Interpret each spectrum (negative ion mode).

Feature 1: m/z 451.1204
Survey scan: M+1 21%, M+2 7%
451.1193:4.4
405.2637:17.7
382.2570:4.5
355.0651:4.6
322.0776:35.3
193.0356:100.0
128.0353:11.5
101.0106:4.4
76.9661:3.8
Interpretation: Neutral losses: C5H7NO3 to 322.0776. It comes off at 2.9 min. Collision energy 30.

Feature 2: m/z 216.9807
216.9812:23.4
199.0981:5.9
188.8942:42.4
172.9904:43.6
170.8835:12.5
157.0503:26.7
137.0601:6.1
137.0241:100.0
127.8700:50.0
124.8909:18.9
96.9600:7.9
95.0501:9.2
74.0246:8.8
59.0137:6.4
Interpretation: C7H5O6S-; most likely C7H6O6S as [M-H]-. No structure assigned. The spectrum may be mixed. It comes off at 3.0 min. Collision energy 30.

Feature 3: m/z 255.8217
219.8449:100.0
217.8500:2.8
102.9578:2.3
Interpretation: Likely inorganic or metal-containing ion. A better scan would help confirm this. It comes off at 3.0 min. Collision energy 30.

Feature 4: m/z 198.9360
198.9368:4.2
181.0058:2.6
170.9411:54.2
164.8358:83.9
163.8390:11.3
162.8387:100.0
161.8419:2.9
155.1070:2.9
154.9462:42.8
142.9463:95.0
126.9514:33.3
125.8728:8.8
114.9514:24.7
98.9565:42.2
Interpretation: Likely inorganic or metal-containing ion. It comes off at 3.0 min. Collision energy 30.

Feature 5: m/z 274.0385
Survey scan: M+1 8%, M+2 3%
274.0378:38.7 [C10H12NO6S- (precursor)]
230.0490:9.5 [C9H12NO4S- (loss of CO2)]
189.0098:6.0
159.8321:2.4
132.9745:2.2
124.0072:100.0 [C2H6NO3S- (loss of C8H6O3)]
82.9918:2.1
79.9575:7.7
Interpretation: Tentatively the lipid FA 8:4;O2 amide of taurine (C10H13NO6S, [M-H]-). It comes off at 3.0 min. Collision energy 30.

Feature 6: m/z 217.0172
217.0174:100.0 [C8H9O5S- (precursor)]
188.8950:7.4
172.9910:5.9 [C6H5O4S- (loss of C2H4O)]
170.8834:12.7
137.0604:44.8 [C8H9O2- (loss of SO3)]
137.0242:39.7 [C7H5O3- (loss of CH4O2S)]
127.8701:21.9
124.8914:9.1
98.0693:6.6
97.0658:12.0 [C6H9O- (loss of C2O4S)]
96.9599:4.7 [HO4S- (loss of C8H8O)]
80.9652:3.3 [HO3S- (loss of C8H8O2)]
79.9575:7.2
74.0246:31.0
Interpretation: Ion formula probably C8H9O5S-. The spectrum may be mixed. It comes off at 3.0 min. Collision energy 30.

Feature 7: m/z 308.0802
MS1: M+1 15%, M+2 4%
308.0800:30.9 [C11H18NO7S- (precursor)]
264.0911:2.6
235.8709:3.0
217.8602:4.1
145.9303:2.2
124.0071:100.0 [C2H6NO3S- (loss of C9H12O4)]
113.0243:3.0
Interpretation: C11H18NO7S-; most likely C11H19NO7S as [M-H]-. No structure assigned. It comes off at 3.0 min. Collision energy 30.

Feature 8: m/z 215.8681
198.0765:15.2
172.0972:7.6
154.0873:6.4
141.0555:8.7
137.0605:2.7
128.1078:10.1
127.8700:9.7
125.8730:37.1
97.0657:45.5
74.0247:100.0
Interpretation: Not annotated. The spectrum may be mixed. It comes off at 3.0 min. Collision energy 30.

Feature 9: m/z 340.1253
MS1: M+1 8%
268.8510:2.3
267.9437:5.6
260.9865:2.6
177.9118:2.3
164.8356:10.0
162.8386:5.1
162.0781:100.0 [C7H8N5- (loss of C6H10O6)]
146.9383:4.2
129.8674:2.6
127.8704:7.5
127.0513:3.0
125.8729:6.5
80.9652:2.9
Interpretation: Tentatively N6,N6-Dimethyladenosine, CN(C)c1ncnc2c1ncn2C1OC(CO)C(O)C1O or a related isomer (C12H17N5O4, [M+HCOO]-). It comes off at 3.1 min. Collision energy 30.
Structure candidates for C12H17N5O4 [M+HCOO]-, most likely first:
N6,N6-Dimethyladenosine, CN(C)c1ncnc2c1ncn2C1OC(CO)C(O)C1O: 29%
not listed: 71%

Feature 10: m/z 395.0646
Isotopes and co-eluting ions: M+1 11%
395.0645:100.0 [C14H19O11S- (precursor)]
377.1952:22.0
351.2167:5.5
333.2039:8.5
313.1594:3.6
241.0016:24.6 [C6H9O8S- (loss of C8H10O3)]
175.9607:4.0
111.1170:3.7 [C8H15-]
110.8935:3.8
96.9598:21.9 [HO4S-]
Interpretation: C14H19O11S-; most likely C14H20O11S as [M-H]-. No structure assigned. Likely class: Organooxygen compounds. A better scan would help confirm this. It comes off at 3.1 min. Collision energy 30.

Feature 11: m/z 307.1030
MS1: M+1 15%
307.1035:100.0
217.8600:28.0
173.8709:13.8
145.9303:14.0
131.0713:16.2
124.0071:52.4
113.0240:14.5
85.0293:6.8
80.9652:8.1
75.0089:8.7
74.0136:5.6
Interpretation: Ion formula probably C12H19O9-. A better scan would help confirm this. It comes off at 3.1 min. Collision energy 30.

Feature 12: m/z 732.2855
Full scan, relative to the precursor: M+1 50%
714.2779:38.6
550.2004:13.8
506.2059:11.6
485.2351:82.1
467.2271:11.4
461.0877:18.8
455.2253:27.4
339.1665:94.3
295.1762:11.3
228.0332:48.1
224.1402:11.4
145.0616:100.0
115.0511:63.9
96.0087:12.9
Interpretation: Unknown. It comes off at 3.1 min. Collision energy 30.

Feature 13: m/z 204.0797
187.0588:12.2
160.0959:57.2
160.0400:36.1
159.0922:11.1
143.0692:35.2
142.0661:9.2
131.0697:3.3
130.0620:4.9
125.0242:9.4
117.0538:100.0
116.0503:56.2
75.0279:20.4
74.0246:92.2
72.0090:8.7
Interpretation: Unassigned. The spectrum may be mixed. It comes off at 3.1 min. Collision energy 30.

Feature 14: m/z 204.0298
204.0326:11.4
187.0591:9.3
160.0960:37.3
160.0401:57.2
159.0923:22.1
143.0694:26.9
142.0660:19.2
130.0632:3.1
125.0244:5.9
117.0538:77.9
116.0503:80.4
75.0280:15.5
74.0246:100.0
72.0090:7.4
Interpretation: C10H6NO4-; most likely C10H7NO4 as [M-H]-. No structure assigned. The spectrum may be mixed. It comes off at 3.1 min. Collision energy 30.

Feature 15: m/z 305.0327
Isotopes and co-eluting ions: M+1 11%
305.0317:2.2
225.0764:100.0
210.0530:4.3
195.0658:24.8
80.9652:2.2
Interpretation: Neutral losses: SO3 to 225.0764. Candidate ion formulas, none certain: C11H13O8S- 0.88. The first would be C11H14O8S as [M-H]-. Assuming C11H13O8S-: assigned ions: 225.0764 C11H13O5-, 195.0658 C10H11O4-. It comes off at 3.1 min. Collision energy 30.

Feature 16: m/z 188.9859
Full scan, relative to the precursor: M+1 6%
188.9860:100.0 [C6H5O5S- (precursor)]
129.0552:5.0
127.0761:3.6
109.0293:98.8 [C6H5O2- (loss of SO3)]
100.9532:2.2
80.9650:2.8
79.9574:10.1
Interpretation: Tentatively Pyrocatechol sulfate, O=S(=O)(O)Oc1ccccc1O (C6H6O5S, [M-H]-). A better scan would help confirm this. It comes off at 3.1 min. Collision energy 30.
Structure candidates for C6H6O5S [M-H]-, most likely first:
Pyrocatechol sulfate, O=S(=O)(O)Oc1ccccc1O: 51%
1-hydroxy-4-oxocyclohexa-2,5-diene-1-sulfonic acid, O=C1C=CC(O)(S(=O)(=O)O)C=C1: 4%
Quinol sulfate, O=S(=O)(O)Oc1ccc(O)cc1: 4%
2,6-dioxocyclohex-3-ene-1-sulfonic acid, O=C1C=CCC(=O)C1S(=O)(=O)O: 3%
not listed: 38%

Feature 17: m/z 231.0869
187.0069:4.4
152.0432:4.3
151.0397:100.0 [C8H7O3- (loss of C2H8O3)]
107.0500:4.0
95.9520:2.6
Interpretation: C10H15O6-; most likely C10H16O6 as [M-H]-. No structure assigned. The spectrum may be mixed. It comes off at 3.1 min. Collision energy 30.

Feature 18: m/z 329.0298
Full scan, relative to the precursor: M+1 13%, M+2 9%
329.0296:100.0 [C9H17N2O5S3- (precursor)]
241.0713:5.0
235.0388:7.5 [C7H11N2O5S- (loss of C2H6S2)]
211.0597:1.7
124.0071:67.3 [C2H6NO3S-]
79.9573:3.1
Interpretation: C9H17N2O5S3-; most likely C9H18N2O5S3 as [M-H]-. No structure assigned. Likely class: Carboxylic acids and derivatives. It comes off at 3.2 min. Collision energy 30.
Structure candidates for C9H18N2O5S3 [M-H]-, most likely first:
CSCSCC(NC(C)=O)C(=O)NCCS(=O)(=O)O: 48%
not listed: 52%

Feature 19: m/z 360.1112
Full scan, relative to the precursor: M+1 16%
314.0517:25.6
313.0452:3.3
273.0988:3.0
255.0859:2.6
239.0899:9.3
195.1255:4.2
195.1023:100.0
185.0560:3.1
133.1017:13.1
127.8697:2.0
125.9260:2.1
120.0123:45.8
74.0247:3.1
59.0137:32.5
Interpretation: Candidate ion formulas, none certain: C15H22NO7S- 0.43. It comes off at 3.2 min. Collision energy 30.

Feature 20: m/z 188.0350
188.0345:7.9 [C10H6NO3- (precursor)]
159.8781:4.8
144.0452:100.0 [C9H6NO- (loss of CO2)]
141.8678:61.4
109.0294:9.1
100.9535:2.6
61.9882:5.1
Interpretation: C10H6NO3-; most likely C10H7NO3 as [M-H]-. No structure assigned. A better scan would help confirm this. The spectrum may be mixed. It comes off at 3.2 min. Collision energy 30.
Structure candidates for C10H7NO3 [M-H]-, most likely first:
Kynurenic acid, O=C(O)c1cc(=O)c2ccccc2[nH]1: 15%
alpha-cyano-4-hydroxycinnamic acid, N#CC(=Cc1ccc(O)cc1)C(=O)O: 6%
2-cyano-3-(3-hydroxyphenyl)-2-propenoic acid, N#CC(=Cc1cccc(O)c1)C(=O)O: 3%
not listed: 76%

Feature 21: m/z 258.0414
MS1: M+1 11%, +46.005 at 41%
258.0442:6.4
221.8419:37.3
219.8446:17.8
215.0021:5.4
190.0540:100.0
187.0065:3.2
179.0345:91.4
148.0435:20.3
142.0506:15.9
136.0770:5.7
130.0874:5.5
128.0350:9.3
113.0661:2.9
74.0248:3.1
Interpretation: Ion formula C8H13NNaO5S-; adduct and structure open. This ion alone may not settle the call. It comes off at 3.2 min. Collision energy 30.

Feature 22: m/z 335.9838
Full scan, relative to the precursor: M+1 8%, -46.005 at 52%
289.9788:9.7
254.1384:13.9
245.9888:100.0 [C7H4NO9- (loss of C2H2O4)]
193.0354:9.3
162.8935:14.1
113.0243:31.0
103.0033:5.2 [C3H3O4-]
89.0244:6.3
85.0293:13.6
80.9653:5.4
75.0086:20.8
72.9930:5.9 [C2HO3-]
71.0138:7.1 [C3H3O2-]
59.0137:6.5
Interpretation: Ion formula probably C9H6NO13-. It comes off at 3.2 min. Collision energy 30.

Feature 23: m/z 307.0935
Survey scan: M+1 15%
307.0918:65.2 [C14H15N2O6- (precursor)]
300.3401:9.0
292.6785:11.3
289.0838:22.9
263.1021:92.5
245.0928:21.2 [C13H13N2O3- (loss of CH2O3)]
225.1135:11.2
221.0926:26.7 [C11H13N2O3- (loss of C3H2O3)]
219.1140:34.4 [C12H15N2O2- (loss of C2O4)]
178.0502:100.0 [C9H8NO3- (loss of C5H7NO3)]
177.0664:24.0 [C9H9N2O2- (loss of C5H6O4)]
134.0605:41.2 [C8H8NO- (loss of C6H7NO5)]
88.0129:8.8
80.9650:18.8
Interpretation: Tentatively 2-[(4-acetamidobenzoyl)amino]pentanedioic acid, CC(=O)Nc1ccc(C(=O)NC(CCC(=O)O)C(=O)O)cc1 (C14H16N2O6, [M-H]-). Likely class: Carboxylic acids and derivatives. It comes off at 3.3 min. Collision energy 30.
Structure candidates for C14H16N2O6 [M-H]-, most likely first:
2-[(4-acetamidobenzoyl)amino]pentanedioic acid, CC(=O)Nc1ccc(C(=O)NC(CCC(=O)O)C(=O)O)cc1: 57%
2-[(3-acetamidobenzoyl)amino]pentanedioic acid, CC(=O)Nc1cccc(C(=O)NC(CCC(=O)O)C(=O)O)c1: 8%
not listed: 35%

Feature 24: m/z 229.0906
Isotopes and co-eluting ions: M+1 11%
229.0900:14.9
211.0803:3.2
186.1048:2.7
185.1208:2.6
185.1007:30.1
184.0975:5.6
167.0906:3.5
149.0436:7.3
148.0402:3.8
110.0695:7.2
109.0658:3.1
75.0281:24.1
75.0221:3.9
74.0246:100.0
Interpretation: C10H14NO5-; most likely C10H15NO5 as [M-H]-. No structure assigned. Likely class: Carboxylic acids and derivatives. The selected precursor is its M+1 isotope peak. It comes off at 3.3 min. Collision energy 30.

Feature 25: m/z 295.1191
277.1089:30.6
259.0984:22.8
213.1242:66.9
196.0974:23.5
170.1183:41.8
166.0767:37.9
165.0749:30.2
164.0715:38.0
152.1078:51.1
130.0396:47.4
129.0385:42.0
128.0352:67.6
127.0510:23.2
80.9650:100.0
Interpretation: Neutral losses: H2O to 277.1089, 2 H2O to 259.0984, C5H7NO3 to 166.0767. It comes off at 3.3 min. Collision energy 30.

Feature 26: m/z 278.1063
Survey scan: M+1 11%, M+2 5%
278.1058:100.0 [C11H20NO5S- (precursor)]
220.0647:1.4 [C8H14NO4S- (loss of C3H6O)]
149.0470:1.3 [C8H7NO2-•]
148.0434:1.6 [C5H10NO2S- (loss of C6H10O3)]
124.0072:4.7 [C2H6NO3S- (loss of C9H14O2)]
80.9652:0.7 [HO3S- (loss of C11H19NO2)]
Interpretation: C11H20NO5S-; most likely C11H21NO5S as [M-H]-. No structure assigned. Likely class: Fatty Acyls. It comes off at 3.3 min. Collision energy 30.

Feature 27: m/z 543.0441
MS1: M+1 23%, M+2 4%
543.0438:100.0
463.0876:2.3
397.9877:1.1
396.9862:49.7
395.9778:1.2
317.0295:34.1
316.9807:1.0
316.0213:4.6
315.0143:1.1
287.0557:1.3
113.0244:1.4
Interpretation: Neutral losses: C6H10O4 to 396.9862. Candidate ion formulas, none certain: C21H19O15S- 0.74. The first would be C21H20O15S as [M-H]-. Assuming C21H19O15S-: fragment formulas: 463.0876 C21H19O12-, 396.9862 C15H9O11S-, 317.0295 C15H9O8-. It comes off at 3.3 min. Collision energy 30.

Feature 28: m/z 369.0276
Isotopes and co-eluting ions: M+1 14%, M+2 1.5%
369.0273:100.0 [C15H13O9S- (precursor)]
325.0002:8.9
289.0712:83.2 [C15H13O6- (loss of SO3)]
245.0816:13.6 [C14H13O4- (loss of CO5S)]
230.9964:31.3 [C8H7O6S- (loss of C7H6O3)]
230.9656:1.7
205.0497:1.8
179.0347:2.9
162.8388:48.6
137.0242:2.7
125.0245:2.3
Interpretation: Tentatively Catechin 3'-sulfate, O=S(=O)(O)Oc1cc(C2Oc3cc(O)cc(O)c3CC2O)ccc1O or a related isomer (C15H14O9S, [M-H]-). Likely class: Flavonoids. It comes off at 3.3 min. Collision energy 30.

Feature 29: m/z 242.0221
206.0455:61.0 [C10H8NO4- (loss of HCl)]
177.1671:3.4
163.0398:100.0 [C9H7O3- (loss of CH2ClNO)]
162.0558:20.0 [C9H8NO2- (loss of CHClO2)]
162.0195:35.4
124.0071:74.5
119.0503:11.4 [C8H7O- (loss of C2H2ClNO3)]
98.9104:3.3
96.9600:5.2
82.0872:3.0
80.9649:3.9
76.0055:3.6
74.0245:4.3 [C2H4NO2- (loss of C8H5ClO2)]
Interpretation: Ion formula probably C10H9ClNO4-. The spectrum may be mixed. It comes off at 3.4 min. Collision energy 30.
Structure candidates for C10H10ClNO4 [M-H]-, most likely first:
O=C(Cl)NC(Cc1ccc(O)cc1)C(=O)O (in silico): 12%
not listed: 88%

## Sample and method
Species: Mus musculus
Mass spectrometer: Thermo Orbitrap Exploris 120
Treatment: saline control (gavage)
Time: 8 weeks
Extract: 80% methanol-water
Material: ileal contents
Strain: C57BL/6J
Dose: 0 mg/kg
Data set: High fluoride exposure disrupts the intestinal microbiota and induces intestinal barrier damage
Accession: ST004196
